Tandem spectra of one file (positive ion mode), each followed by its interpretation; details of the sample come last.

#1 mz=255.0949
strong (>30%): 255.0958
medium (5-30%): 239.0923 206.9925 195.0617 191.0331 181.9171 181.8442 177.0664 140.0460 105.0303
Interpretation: Tentative composition C9H16N2NaO5+. Another ion of the same compound would help confirm this. RT 43 s.

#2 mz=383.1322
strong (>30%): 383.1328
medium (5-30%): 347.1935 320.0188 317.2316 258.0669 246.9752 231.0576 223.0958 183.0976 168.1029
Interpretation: Tentative composition C16H24NaO9+. Another ion of the same compound would help confirm this. RT 128 s.

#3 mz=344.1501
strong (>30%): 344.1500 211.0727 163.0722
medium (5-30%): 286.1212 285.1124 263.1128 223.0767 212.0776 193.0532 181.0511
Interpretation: C19H22NO5+; most likely C19H21NO5 as [M+H]+. No structure assigned. This scan alone may not settle the call. Confidence 0.73. RT 130 s.
Peak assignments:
- m/z 344.1500 C19H22NO5+ precursor
- m/z 285.1124 C17H17O4+ (loss of C2H5NO)
- m/z 223.0767 C15H11O2+
- m/z 211.0727 C14H11O2+

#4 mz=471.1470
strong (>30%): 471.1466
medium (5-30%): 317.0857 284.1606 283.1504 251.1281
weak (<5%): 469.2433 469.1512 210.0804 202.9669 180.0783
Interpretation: Unknown. RT 139 s.

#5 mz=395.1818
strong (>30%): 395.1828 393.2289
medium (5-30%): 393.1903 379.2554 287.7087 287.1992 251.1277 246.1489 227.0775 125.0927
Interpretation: Tentative composition C22H28NaO5+. Another ion of the same compound would help confirm this. RT 199 s.

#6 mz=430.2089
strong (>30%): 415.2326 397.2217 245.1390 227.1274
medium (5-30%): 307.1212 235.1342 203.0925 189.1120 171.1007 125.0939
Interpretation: Tentative composition C20H32NO9+. Another ion of the same compound would help confirm this. Confidence 0.56. RT 208 s.
Peak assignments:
- m/z 245.1390 C12H21O5+
- m/z 227.1274 C12H19O4+
- m/z 189.1120 C9H17O4+
- m/z 171.1007 C9H15O3+
- m/z 125.0939 C8H13O+

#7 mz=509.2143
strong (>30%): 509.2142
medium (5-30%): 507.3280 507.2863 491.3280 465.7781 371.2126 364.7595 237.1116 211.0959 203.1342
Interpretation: Unknown. RT 240 s.

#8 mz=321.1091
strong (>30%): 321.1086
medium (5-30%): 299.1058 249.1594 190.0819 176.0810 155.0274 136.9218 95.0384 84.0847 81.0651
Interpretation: Tentative composition C15H17N2O6+. The call may need more than this one scan. RT 246 s.

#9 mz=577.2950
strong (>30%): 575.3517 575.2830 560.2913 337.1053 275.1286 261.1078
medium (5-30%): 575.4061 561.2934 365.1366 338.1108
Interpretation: Tentative composition C38H41O5+. Another ion of the same compound would help confirm this. RT 263 s.

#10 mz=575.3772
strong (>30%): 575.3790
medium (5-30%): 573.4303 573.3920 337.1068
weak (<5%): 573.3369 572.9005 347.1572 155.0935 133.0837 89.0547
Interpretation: Unassigned. RT 334 s.

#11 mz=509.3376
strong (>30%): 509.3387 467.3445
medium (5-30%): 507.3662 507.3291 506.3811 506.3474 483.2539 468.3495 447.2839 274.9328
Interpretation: Unassigned. RT 336 s.

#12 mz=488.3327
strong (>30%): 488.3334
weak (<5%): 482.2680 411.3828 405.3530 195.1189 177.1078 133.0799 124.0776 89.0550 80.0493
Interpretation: Fragments with one fitting formula: 80.0493 C5H6N+. RT 357 s.

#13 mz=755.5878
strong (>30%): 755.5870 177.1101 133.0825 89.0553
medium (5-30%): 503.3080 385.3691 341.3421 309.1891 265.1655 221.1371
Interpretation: The ion is C40H83O12+. Likely class: Organooxygen compounds. Confidence 0.97. RT 359 s.
Peak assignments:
- m/z 755.5870 C40H83O12+ precursor
- m/z 503.3080 C22H47O12+
- m/z 385.3691 C24H49O3+
- m/z 341.3421 C22H45O2+
- m/z 309.1891 C14H29O7+
- m/z 265.1655 C12H25O6+
- m/z 221.1371 C10H21O5+
- m/z 177.1101 C8H17O4+

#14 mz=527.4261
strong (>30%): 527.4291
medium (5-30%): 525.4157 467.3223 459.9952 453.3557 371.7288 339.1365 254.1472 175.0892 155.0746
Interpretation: Tentative composition C29H60NaO6+. Another ion of the same compound would help confirm this. RT 376 s.

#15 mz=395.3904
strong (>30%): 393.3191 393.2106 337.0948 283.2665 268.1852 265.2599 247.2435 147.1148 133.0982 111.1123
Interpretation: Unknown. RT 384 s.

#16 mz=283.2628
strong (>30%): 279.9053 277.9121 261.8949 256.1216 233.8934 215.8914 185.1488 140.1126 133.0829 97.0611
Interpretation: Tentative composition C18H35O2+. Much of the strong signal is not assigned to this ion. RT 384 s.

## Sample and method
Sample origin: Homo sapiens
Acquired on: maXis
Run details: material: skin; clinical group: healthy
Title: DrugMetabolism
Accession: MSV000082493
